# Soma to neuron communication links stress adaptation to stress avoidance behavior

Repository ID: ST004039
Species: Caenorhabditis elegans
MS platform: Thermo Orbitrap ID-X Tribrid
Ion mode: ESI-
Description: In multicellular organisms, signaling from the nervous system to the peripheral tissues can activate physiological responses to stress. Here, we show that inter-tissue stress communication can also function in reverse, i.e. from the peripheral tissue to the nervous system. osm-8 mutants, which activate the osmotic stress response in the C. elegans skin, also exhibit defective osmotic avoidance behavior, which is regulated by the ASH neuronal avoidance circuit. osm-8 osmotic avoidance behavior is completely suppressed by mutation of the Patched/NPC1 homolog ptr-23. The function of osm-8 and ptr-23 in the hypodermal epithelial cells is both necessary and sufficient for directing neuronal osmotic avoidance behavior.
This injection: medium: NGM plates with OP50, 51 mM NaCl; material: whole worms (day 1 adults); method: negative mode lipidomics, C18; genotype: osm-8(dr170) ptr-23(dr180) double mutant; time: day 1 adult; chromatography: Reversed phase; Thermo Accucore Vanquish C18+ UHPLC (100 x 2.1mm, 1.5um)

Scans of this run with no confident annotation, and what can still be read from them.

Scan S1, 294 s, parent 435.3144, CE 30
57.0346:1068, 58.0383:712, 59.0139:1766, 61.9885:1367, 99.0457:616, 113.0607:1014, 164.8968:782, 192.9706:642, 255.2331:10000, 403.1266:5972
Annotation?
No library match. Formula: undetermined. The spectrum may be mixed.

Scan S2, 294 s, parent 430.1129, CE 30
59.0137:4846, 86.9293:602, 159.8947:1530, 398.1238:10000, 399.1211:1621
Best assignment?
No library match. Formula candidates: C21H25BrN3O2- (62% of fragment height). The spectrum may be mixed.

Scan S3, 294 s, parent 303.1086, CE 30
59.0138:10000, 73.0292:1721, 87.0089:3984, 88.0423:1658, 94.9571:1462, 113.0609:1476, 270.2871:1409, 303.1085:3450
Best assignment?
Composition C13H19O8-; not identified further. This scan alone may not settle the call. The spectrum may be mixed.
Assigned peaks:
m/z 303.1085 C13H19O8- precursor
m/z 113.0609 C6H9O2- (C7H10O6 lost)
m/z 87.0089 C3H3O3-
m/z 73.0292 C3H5O2-
m/z 59.0138 C2H3O2-

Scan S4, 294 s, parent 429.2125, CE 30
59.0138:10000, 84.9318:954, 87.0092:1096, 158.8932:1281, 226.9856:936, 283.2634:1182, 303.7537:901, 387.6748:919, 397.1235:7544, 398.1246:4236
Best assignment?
Best ion formula, uncertain: C21H33O9-. This scan alone may not settle the call. Much of the strong signal is not assigned to this ion. The spectrum may be mixed.

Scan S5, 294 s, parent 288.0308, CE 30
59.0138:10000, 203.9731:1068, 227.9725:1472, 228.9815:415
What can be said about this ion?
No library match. Formula candidates: C11H12Cl2N3O2- (64% of fragment height). Top candidate: [M-H]- of C11H13Cl2N3O2. If C11H12Cl2N3O2-: fragments: 203.9731 C6H4Cl2N3O-, 59.0138 C2H3O2-. The spectrum may be mixed.

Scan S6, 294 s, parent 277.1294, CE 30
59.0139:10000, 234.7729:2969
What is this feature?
Composition C12H21O7-; not identified further. This scan alone may not settle the call.
Assigned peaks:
m/z 59.0139 C2H3O2-

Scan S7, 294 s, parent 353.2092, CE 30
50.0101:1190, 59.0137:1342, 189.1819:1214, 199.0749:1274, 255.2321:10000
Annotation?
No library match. Formula: undetermined. Neutral losses: H3PO4 to 255.2321. The spectrum may be mixed.

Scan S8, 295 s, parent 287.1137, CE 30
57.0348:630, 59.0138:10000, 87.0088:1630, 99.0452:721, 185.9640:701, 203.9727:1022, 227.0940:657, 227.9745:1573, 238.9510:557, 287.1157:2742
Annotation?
Best ion formula, uncertain: C13H19O7-.
Assigned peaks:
m/z 287.1157 C13H19O7- precursor
m/z 99.0452 C5H7O2- (C8H12O5 lost)
m/z 87.0088 C3H3O3-
m/z 59.0138 C2H3O2-
m/z 57.0348 C3H5O-

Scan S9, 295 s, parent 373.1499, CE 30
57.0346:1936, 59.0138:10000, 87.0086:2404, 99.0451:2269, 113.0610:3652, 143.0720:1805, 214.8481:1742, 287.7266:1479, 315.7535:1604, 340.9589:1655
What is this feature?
Composition C17H25O9-; not identified further. This scan alone may not settle the call. The spectrum may be mixed.
Assigned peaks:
m/z 143.0720 C7H11O3-
m/z 113.0610 C6H9O2-
m/z 99.0451 C5H7O2-
m/z 87.0086 C3H3O3-
m/z 59.0138 C2H3O2-
m/z 57.0346 C3H5O-

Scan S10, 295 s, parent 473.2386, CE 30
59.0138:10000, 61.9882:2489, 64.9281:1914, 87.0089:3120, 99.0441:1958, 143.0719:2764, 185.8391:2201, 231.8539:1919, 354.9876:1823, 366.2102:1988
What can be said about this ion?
Best ion formula, uncertain: C23H37O10-. This scan alone may not settle the call. The spectrum may be mixed.
Assigned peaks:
m/z 143.0719 C7H11O3-
m/z 87.0089 C3H3O3-
m/z 59.0138 C2H3O2-

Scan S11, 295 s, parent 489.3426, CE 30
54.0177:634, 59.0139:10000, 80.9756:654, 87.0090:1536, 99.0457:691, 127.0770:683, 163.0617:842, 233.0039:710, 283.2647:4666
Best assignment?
Best ion formula, uncertain: C26H49O8-. Another ion of the same compound would help confirm this.
Assigned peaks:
m/z 283.2647 C18H35O2-
m/z 163.0617 C6H11O5-
m/z 127.0770 C7H11O2-
m/z 99.0457 C5H7O2-
m/z 87.0090 C3H3O3-
m/z 59.0139 C2H3O2-

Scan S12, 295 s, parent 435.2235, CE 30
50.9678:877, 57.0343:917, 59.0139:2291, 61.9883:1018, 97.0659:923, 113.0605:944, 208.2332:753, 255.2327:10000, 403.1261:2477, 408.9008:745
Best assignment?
Best ion formula, uncertain: C20H35O10-. Another ion of the same compound would help confirm this. The spectrum may be mixed.
Assigned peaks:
m/z 255.2327 C16H31O2- (C4H4O8 lost)
m/z 113.0605 C6H9O2-
m/z 97.0659 C6H9O-
m/z 59.0139 C2H3O2-
m/z 57.0343 C3H5O-

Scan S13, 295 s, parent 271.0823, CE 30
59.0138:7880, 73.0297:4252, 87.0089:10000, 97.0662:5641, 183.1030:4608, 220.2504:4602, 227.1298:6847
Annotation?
Best ion formula, uncertain: C12H15O7-. This scan alone may not settle the call.
Assigned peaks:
m/z 183.1030 C10H15O3- (C2O4 lost)
m/z 97.0662 C6H9O- (C6H6O6 lost)
m/z 87.0089 C3H3O3- (C9H12O4 lost)
m/z 73.0297 C3H5O2- (C9H10O5 lost)
m/z 59.0138 C2H3O2-

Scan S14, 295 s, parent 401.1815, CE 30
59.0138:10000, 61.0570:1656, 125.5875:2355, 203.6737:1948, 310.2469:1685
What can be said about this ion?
Best ion formula, uncertain: C19H29O9-. The spectrum may be mixed.
Assigned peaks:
m/z 59.0138 C2H3O2-

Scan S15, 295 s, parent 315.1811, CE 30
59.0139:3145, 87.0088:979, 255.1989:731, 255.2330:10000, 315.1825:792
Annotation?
Best ion formula, uncertain: C16H27O6-. This scan alone may not settle the call. Much of the strong signal is not assigned to this ion. The spectrum may be mixed.
